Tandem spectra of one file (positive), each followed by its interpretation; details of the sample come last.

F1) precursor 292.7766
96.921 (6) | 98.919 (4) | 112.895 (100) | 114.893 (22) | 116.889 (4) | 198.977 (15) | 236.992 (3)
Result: Reads as inorganic or metal-containing ion. Retention 36 s.

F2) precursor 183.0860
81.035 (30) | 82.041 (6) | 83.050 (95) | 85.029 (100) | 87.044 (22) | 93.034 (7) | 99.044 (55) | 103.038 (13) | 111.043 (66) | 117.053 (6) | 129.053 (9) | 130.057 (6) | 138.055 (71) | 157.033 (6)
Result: [M+H]+ of C6H14O6; a weak lead is Mannitol, OCC(O)C(O)C(O)C(O)CO or something close to it. Likely class: Organooxygen compounds. Retention 40 s.
Structure candidates for C6H14O6 [M+H]+, most likely first: Mannitol, OCC(O)C(O)C(O)C(O)CO: 69%; something else: 31%
Peak formulas, by exact mass: m/z 83.050 C5H7O+; m/z 85.029 C4H5O2+ (C2H10O4 lost); m/z 87.044 C4H7O2+ (C2H8O4 lost); m/z 93.034 C6H5O+ (H10O5 lost); m/z 99.044 C5H7O2+ (CH8O4 lost); m/z 103.038 C4H7O3+ (C2H8O3 lost); m/z 111.043 C6H7O2+ (H8O4 lost)

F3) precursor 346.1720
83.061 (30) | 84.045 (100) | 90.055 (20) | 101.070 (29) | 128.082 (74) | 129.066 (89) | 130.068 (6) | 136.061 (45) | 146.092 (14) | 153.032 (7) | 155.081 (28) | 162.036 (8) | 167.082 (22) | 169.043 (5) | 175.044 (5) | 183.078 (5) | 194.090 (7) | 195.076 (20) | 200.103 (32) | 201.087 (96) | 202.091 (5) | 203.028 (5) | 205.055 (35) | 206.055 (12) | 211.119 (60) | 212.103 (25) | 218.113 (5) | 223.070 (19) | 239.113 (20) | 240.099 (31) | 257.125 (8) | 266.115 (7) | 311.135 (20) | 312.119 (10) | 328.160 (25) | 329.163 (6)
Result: [M+H]+ of C13H23N5O6; a weak lead is Gln-Gln-Ala, CC(NC(=O)C(CCC(N)=O)NC(=O)C(N)CCC(N)=O)C(=O)O or something close to it. Likely class: Polypeptides. Retention 42 s.
Structure candidates for C13H23N5O6 [M+H]+, most likely first: Gln-Gln-Ala, CC(NC(=O)C(CCC(N)=O)NC(=O)C(N)CCC(N)=O)C(=O)O: 35%; something else: 65%
Peak formulas, by exact mass: m/z 83.061 C4H7N2+; m/z 84.045 C4H6NO+; m/z 90.055 C3H8NO2+; m/z 101.070 C4H9N2O+; m/z 128.082 C5H10N3O+; m/z 129.066 C5H9N2O2+; m/z 146.092 C5H12N3O2+; m/z 155.081 C7H11N2O2+; m/z 167.082 C8H11N2O2+; m/z 195.076 C9H11N2O3+; m/z 200.103 C8H14N3O3+; m/z 201.087 C8H13N2O4+; m/z 211.119 C9H15N4O2+; m/z 212.103 C9H14N3O3+; m/z 218.113 C8H16N3O4+; m/z 239.113 C10H15N4O3+; m/z 240.099 C10H14N3O4+; m/z 257.125 C10H17N4O4+ (C3H7NO2 lost); m/z 311.135 C13H19N4O5+ (H2O + NH3 lost)

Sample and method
Organism or sample type: Macrocystis
Mass spectrometer: maXis
Preparation in this study: 50% methanol/water extracts of dried seaweed; LC-MS/MS on a Bruker maXis qTOF.
Sample metadata: material: seaweed thallus; extract: 50% methanol/water
Data set: Macroalgae samples from Kona, HI
MassIVE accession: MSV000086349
